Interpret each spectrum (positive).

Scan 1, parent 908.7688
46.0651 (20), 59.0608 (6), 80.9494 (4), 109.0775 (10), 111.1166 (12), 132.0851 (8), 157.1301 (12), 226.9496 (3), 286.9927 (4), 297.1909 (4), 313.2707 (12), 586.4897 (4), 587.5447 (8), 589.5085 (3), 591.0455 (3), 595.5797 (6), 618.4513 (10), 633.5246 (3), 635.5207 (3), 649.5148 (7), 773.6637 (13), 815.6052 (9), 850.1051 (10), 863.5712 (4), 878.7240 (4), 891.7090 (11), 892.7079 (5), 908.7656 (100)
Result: Composition C58H102NO6+; not identified further.

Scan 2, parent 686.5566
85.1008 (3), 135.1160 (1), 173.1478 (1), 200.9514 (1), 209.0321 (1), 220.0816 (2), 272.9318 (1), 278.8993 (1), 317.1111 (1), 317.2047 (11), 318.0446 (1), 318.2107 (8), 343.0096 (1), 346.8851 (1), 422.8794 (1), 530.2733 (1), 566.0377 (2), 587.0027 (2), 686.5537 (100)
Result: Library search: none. Formula: undetermined. Fragments with one fitting formula: 135.1160 C10H15+, 85.1008 C6H13+.

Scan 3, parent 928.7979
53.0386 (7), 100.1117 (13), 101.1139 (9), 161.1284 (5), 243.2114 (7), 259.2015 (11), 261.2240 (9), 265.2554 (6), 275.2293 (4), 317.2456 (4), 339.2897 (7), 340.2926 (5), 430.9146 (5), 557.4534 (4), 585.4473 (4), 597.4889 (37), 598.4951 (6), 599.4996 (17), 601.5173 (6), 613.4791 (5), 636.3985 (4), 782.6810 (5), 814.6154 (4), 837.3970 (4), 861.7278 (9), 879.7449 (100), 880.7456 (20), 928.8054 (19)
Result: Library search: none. Formula: undetermined. Fragments with one fitting formula: 161.1284 C7H17N2O2+, 100.1117 C6H14N+, 53.0386 C4H5+.

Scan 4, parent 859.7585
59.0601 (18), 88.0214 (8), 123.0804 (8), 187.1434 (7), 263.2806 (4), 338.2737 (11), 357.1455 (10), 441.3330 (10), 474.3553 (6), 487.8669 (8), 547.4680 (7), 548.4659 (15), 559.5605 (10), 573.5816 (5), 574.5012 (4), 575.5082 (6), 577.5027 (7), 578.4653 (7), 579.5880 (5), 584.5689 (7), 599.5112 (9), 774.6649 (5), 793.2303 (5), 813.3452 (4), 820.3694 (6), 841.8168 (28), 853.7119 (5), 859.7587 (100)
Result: Tentative composition C54H100NO6+. The selected precursor is its M+1 isotope peak.

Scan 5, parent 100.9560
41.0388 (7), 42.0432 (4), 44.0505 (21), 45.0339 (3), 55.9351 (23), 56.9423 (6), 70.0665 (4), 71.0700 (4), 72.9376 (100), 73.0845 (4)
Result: Likely inorganic or metal-containing ion.

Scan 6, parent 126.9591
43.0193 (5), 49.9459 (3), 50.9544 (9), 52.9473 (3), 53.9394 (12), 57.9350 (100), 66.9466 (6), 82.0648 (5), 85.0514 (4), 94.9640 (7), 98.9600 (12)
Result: Likely inorganic or metal-containing ion.

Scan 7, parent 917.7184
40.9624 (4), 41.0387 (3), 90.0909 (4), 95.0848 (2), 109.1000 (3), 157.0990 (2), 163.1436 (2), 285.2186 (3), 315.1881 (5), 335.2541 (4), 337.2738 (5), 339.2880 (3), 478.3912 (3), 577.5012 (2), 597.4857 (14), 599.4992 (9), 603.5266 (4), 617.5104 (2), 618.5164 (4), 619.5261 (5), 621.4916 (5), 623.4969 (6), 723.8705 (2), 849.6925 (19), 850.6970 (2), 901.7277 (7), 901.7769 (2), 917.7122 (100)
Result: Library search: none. Formula: undetermined. Fragments with one fitting formula: 163.1436 C7H19N2O2+, 95.0848 C7H11+, 90.0909 C4H12NO+, 41.0387 C3H5+.

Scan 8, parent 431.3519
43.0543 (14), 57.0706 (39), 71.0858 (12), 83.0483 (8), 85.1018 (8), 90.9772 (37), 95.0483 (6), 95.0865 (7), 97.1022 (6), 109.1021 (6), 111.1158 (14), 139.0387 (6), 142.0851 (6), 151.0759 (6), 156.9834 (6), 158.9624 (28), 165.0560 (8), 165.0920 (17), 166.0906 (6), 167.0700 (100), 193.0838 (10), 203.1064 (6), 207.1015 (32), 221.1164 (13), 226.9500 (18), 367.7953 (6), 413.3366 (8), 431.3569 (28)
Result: Tentative composition C28H47O3+.
Peak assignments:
221.1164 C13H17O3+
207.1015 C12H15O3+
203.1064 C13H15O2+
167.0700 C9H11O3+
151.0759 C9H11O2+
139.0387 C7H7O3+
111.1158 C8H15+
95.0483 C6H7O+
85.1018 C6H13+
83.0483 C5H7O+
71.0858 C5H11+
57.0706 C4H9+
43.0543 C3H7+
Possible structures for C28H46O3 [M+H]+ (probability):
0.28 CC(=CCC1=C(O)C(C)=C(C)C(=O)C1=O)CCCC(C)CCCC(C)CCCC(C)C
0.16 CC1=C(C)C2=C(CCC(C)(CCCC(C)CCCC(C)CCCC(C)C)O2)C(=O)C1=O
0.04 COC1=C(CC=C(C)CCCC(C)CCCC(C)CCCC(C)C)C(=O)C(C)=CC1=O
0.52 something else

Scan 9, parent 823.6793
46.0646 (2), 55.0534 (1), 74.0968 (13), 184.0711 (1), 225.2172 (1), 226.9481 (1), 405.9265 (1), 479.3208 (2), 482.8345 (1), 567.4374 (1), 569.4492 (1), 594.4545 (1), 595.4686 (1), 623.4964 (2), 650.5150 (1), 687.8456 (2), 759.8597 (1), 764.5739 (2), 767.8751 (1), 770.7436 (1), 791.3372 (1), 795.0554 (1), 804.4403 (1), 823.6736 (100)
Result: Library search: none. Formula: undetermined. Fragments with one fitting formula: 74.0968 C4H12N+, 46.0646 C2H8N+.

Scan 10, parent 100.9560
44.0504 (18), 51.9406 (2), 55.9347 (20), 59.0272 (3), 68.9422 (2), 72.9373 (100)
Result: Likely inorganic or metal-containing ion.

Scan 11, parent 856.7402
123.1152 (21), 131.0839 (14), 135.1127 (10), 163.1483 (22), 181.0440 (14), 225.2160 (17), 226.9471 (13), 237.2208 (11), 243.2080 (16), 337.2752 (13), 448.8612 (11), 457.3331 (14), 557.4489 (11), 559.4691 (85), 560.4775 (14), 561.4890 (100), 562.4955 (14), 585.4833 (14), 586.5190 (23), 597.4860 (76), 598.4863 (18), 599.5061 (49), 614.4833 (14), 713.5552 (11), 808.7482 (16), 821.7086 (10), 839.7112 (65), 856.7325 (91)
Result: Composition C54H98NO6+; not identified further.

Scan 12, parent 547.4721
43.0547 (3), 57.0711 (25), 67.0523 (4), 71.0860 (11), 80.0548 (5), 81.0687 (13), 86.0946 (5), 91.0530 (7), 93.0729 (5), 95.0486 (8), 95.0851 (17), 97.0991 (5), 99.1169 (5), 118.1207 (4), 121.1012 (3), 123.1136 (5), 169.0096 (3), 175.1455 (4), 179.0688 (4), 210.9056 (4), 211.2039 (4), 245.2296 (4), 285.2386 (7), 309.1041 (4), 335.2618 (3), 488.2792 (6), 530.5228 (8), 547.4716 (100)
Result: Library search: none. Formula: undetermined. Fragments with one fitting formula: 121.1012 C9H13+, 99.1169 C7H15+, 95.0851 C7H11+, 95.0486 C6H7O+, 71.0860 C5H11+, 43.0547 C3H7+.

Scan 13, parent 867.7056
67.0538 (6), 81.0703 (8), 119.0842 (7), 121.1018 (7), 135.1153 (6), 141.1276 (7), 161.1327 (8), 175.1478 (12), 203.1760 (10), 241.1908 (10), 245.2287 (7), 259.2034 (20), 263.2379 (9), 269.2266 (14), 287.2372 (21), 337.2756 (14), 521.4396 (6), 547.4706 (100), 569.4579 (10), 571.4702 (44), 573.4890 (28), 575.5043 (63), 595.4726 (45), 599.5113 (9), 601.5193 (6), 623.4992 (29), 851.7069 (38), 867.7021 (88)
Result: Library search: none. Formula: undetermined. Fragments with one fitting formula: 161.1327 C12H17+, 141.1276 C9H17O+, 81.0703 C6H9+, 67.0538 C5H7+.

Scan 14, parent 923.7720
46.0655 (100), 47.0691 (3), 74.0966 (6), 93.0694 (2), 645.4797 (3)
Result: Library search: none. Formula: undetermined. Fragments with one fitting formula: 74.0966 C4H12N+, 46.0655 C2H8N+.

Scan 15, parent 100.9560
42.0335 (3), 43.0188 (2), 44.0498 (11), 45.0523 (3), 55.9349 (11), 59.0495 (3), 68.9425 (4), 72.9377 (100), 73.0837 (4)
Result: Likely inorganic or metal-containing ion.

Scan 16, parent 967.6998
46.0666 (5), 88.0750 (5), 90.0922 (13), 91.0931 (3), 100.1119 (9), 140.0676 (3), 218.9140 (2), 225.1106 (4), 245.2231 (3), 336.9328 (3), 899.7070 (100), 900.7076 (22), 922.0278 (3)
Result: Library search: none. Formula: undetermined. Fragments with one fitting formula: 100.1119 C6H14N+, 88.0750 C4H10NO+.

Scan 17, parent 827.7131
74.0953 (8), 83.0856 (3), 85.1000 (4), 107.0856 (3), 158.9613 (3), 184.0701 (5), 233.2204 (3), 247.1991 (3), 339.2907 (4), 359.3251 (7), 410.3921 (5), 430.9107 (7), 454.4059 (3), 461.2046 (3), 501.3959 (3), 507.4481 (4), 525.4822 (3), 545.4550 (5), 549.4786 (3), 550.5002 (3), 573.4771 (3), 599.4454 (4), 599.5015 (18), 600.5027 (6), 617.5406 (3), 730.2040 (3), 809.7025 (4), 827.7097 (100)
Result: Tentative composition C53H95O6+.

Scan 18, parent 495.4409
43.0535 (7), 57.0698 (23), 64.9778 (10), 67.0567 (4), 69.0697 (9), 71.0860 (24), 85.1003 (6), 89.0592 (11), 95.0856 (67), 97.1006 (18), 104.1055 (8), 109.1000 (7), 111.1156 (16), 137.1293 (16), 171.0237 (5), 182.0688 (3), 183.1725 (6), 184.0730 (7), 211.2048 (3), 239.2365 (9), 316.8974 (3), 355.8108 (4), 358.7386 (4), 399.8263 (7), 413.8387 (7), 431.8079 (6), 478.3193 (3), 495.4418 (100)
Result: Tentative composition C31H59O4+.
Peak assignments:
495.4418 C31H59O4+ (precursor)
239.2365 C16H31O+
211.2048 C14H27O+
109.1000 C8H13+
97.1006 C7H13+
95.0856 C7H11+
85.1003 C6H13+
71.0860 C5H11+
69.0697 C5H9+
57.0698 C4H9+
43.0535 C3H7+

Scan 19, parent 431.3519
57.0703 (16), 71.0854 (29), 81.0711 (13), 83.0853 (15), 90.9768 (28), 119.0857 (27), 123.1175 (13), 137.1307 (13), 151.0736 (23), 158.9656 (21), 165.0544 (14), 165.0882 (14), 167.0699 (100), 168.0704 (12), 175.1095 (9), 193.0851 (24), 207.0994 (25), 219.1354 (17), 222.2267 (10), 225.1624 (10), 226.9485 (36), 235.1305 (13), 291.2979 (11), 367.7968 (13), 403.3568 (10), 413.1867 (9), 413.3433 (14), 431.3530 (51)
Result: Tentative composition C28H47O3+. This scan alone may not settle the call.

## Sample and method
Sample origin: Homo sapiens
MS platform: 6545 Q-TOF LC/MS
Data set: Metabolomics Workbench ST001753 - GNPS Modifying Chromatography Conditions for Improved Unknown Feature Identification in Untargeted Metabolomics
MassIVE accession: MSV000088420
